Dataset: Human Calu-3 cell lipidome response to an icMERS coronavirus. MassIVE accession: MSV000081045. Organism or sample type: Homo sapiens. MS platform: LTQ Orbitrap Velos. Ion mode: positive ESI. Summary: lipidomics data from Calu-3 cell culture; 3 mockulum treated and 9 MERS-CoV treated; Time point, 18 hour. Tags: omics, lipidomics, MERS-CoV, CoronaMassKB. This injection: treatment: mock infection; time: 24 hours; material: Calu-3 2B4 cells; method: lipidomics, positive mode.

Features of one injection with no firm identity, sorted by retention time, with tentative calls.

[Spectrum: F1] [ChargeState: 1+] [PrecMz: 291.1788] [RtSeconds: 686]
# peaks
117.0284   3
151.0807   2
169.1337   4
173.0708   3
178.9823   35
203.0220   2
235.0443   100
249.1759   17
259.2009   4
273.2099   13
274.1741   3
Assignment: Best ion formula, uncertain: C14H27O6+. Another ion of the same compound would help confirm this. Much of the strong signal is not assigned to this ion.

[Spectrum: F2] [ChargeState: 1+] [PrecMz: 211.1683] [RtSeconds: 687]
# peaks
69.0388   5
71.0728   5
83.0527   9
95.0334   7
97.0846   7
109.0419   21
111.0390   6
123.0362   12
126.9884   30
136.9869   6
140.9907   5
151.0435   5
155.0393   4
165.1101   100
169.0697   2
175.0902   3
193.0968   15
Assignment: Composition C13H23O2+; not identified further. This scan alone may not settle the call. Much of the strong signal is not assigned to this ion.

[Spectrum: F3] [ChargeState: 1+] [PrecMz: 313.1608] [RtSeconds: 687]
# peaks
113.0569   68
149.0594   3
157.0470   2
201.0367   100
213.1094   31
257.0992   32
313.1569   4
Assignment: Likely formula C14H26O6 ([M+Na]+, ion C14H26NaO6+).
Fragment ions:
  m/z 257.0992 C10H18NaO6+ loss of C4H8
  m/z 213.1094 C9H18NaO4+
  m/z 201.0367 C6H10NaO6+
  m/z 113.0569 C4H10NaO2+
Possible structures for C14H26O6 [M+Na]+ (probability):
  CC(C)(C)OC(=O)OCCCCOC(=O)OC(C)(C)C (in silico) 0.14
  not listed 0.86

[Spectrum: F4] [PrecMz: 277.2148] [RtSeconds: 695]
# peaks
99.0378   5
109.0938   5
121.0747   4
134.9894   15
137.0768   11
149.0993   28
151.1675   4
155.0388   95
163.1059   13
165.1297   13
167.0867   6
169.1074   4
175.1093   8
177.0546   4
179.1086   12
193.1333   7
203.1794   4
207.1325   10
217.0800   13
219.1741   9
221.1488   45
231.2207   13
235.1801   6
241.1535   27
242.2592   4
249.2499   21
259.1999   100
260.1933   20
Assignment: Composition C18H29O2+; not identified further. This scan alone may not settle the call. Much of the strong signal is not assigned to this ion.

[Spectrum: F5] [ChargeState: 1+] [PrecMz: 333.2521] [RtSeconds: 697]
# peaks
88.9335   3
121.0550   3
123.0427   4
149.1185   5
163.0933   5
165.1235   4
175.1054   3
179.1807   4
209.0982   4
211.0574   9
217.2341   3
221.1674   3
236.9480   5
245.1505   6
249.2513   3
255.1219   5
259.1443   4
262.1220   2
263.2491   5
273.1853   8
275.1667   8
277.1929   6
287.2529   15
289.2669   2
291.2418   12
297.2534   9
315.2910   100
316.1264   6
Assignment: Best ion formula, uncertain: C20H33N2O2+. This scan alone may not settle the call. Much of the strong signal is not assigned to this ion.

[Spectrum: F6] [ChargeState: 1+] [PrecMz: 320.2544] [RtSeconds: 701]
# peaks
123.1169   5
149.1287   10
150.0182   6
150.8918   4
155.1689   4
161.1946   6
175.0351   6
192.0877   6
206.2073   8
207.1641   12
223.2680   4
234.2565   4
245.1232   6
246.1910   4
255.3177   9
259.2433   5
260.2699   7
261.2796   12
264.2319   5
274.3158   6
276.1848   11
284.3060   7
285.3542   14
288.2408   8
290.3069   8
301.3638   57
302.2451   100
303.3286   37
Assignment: Best ion formula, uncertain: C18H35NNaO2+. Another ion of the same compound would help confirm this.

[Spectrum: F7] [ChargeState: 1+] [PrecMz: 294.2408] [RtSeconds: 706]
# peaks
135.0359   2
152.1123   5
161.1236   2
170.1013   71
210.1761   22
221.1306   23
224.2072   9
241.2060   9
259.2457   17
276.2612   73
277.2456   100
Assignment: Best ion formula, uncertain: C18H32NO2+. This scan alone may not settle the call. Much of the strong signal is not assigned to this ion.

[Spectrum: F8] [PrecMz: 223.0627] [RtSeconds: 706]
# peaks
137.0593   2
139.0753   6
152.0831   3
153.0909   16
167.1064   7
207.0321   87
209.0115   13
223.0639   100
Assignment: Reads as siloxane background ion. This scan alone may not settle the call.

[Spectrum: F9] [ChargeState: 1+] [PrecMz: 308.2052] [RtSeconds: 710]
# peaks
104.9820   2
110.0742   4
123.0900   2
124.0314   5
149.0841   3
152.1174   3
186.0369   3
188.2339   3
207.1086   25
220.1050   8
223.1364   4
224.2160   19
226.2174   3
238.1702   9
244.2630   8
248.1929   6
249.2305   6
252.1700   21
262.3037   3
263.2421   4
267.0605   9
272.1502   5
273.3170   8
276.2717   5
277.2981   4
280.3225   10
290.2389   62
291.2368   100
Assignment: Best ion formula, uncertain: C14H30NO6+. Another ion of the same compound would help confirm this. Much of the strong signal is not assigned to this ion.

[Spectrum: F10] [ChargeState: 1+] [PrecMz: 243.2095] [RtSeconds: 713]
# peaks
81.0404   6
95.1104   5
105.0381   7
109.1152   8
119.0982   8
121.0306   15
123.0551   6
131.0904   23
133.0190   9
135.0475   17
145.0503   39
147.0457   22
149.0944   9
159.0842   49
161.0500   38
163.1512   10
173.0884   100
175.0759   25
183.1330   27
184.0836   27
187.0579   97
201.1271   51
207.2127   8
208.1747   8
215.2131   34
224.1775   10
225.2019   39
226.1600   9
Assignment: Composition C18H27+; not identified further. This scan alone may not settle the call. Much of the strong signal is not assigned to this ion.

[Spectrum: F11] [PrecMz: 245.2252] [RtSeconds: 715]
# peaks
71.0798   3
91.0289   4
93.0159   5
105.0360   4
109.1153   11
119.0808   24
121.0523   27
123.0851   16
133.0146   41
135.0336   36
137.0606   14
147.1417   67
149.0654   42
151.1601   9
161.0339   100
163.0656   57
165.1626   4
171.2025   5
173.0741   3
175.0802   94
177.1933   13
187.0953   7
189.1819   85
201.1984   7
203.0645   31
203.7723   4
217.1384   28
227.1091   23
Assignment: Composition C18H29+; not identified further. This scan alone may not settle the call. Much of the strong signal is not assigned to this ion.

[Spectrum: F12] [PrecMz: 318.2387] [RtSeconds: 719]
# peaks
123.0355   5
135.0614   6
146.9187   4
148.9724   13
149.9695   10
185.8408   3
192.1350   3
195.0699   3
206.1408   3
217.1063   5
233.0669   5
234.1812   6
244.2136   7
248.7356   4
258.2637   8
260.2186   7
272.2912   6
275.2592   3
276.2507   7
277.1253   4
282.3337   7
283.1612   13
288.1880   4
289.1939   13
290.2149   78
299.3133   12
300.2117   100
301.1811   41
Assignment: Composition C18H33NNaO2+; not identified further. Another ion of the same compound would help confirm this.

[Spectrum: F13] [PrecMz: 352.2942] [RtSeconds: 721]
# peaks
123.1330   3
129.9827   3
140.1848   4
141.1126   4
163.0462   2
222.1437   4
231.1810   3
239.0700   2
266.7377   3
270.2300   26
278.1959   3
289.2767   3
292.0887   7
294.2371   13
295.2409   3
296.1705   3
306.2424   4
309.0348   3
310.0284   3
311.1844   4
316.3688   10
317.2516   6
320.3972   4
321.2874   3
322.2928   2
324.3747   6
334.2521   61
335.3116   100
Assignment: Best ion formula, uncertain: C20H38N3O2+. This scan alone may not settle the call. Much of the strong signal is not assigned to this ion.

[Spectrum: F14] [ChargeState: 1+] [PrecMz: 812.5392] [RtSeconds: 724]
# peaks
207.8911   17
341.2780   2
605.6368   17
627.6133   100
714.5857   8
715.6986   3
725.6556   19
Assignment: Best ion formula, uncertain: C44H79NO10P+. This scan alone may not settle the call.

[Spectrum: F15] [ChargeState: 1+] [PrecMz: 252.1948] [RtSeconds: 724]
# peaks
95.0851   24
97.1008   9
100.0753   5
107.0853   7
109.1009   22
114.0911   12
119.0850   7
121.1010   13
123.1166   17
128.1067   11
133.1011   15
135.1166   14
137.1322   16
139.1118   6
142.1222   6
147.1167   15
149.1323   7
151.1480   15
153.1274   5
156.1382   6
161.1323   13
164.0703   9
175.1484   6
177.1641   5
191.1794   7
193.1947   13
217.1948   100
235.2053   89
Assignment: Best ion formula, uncertain: C15H26NO2+.
Fragment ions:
  m/z 193.1947 C14H25+ loss of CHNO2
  m/z 191.1794 C14H23+ loss of CH3NO2
  m/z 177.1641 C13H21+ loss of C2H5NO2
  m/z 175.1484 C13H19+ loss of C2H7NO2
  m/z 161.1323 C12H17+ loss of C3H9NO2
  m/z 156.1382 C9H18NO+ loss of C6H8O
  m/z 153.1274 C10H17O+ loss of C5H9NO
  m/z 151.1480 C11H19+
  m/z 149.1323 C11H17+
  m/z 147.1167 C11H15+
  m/z 142.1222 C8H16NO+
  m/z 139.1118 C9H15O+
  m/z 137.1322 C10H17+
  m/z 135.1166 C10H15+
  m/z 133.1011 C10H13+
  m/z 128.1067 C7H14NO+
  m/z 123.1166 C9H15+
  m/z 121.1010 C9H13+
  m/z 119.0850 C9H11+
  m/z 114.0911 C6H12NO+
  m/z 109.1009 C8H13+
  m/z 107.0853 C8H11+
  m/z 100.0753 C5H10NO+
  m/z 97.1008 C7H13+
  m/z 95.0851 C7H11+

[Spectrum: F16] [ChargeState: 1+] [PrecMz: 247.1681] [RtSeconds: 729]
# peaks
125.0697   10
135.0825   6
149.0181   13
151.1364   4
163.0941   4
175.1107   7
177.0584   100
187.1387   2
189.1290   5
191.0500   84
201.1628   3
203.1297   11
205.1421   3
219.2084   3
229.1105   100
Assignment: Composition C16H23O2+; not identified further. This scan alone may not settle the call. Much of the strong signal is not assigned to this ion.

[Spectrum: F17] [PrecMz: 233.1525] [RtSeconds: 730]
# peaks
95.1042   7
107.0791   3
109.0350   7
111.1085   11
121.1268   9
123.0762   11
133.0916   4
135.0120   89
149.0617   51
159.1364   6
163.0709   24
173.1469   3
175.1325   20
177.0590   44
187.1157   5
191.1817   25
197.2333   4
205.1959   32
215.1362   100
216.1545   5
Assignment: Best ion formula, uncertain: C15H21O2+. This scan alone may not settle the call. Much of the strong signal is not assigned to this ion.

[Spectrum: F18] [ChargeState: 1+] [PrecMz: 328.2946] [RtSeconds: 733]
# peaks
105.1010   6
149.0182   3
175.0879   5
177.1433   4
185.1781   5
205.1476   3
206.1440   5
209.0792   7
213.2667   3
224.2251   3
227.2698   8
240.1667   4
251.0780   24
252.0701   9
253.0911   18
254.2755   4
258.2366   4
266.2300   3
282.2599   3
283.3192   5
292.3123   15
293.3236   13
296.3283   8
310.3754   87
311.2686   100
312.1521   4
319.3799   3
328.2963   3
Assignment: Best ion formula, uncertain: C18H38N3O2+. Much of the strong signal is not assigned to this ion.

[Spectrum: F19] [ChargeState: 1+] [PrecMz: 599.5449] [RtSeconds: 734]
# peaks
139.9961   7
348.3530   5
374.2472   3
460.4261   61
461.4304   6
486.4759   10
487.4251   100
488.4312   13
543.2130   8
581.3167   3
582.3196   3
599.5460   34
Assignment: Formula candidates: C39H71N2O2+ 0.11.
